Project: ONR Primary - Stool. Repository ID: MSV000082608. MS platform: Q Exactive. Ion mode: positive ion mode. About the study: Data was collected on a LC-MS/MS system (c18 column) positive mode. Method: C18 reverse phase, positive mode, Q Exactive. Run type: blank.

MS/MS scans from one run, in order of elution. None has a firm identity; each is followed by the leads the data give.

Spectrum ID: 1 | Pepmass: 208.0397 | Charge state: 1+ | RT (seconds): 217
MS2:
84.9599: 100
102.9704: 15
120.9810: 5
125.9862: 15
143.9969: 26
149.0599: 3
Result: Likely calcium adduct ion: CaC7H10N3O2+. Estimated probability 0.80.

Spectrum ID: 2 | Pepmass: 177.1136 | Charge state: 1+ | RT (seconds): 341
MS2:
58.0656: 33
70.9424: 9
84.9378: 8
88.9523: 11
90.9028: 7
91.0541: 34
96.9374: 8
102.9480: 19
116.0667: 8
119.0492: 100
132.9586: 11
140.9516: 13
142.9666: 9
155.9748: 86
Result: No annotation.

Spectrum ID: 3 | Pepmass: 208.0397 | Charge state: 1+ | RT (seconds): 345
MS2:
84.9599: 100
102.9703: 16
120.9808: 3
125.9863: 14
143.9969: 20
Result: Likely calcium adduct ion: CaC7H10N3O2+. Estimated probability 0.80.

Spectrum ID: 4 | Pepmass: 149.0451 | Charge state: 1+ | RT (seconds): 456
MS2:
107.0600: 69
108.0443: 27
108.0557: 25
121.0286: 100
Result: Best ion formula, uncertain: C6H13S2+.
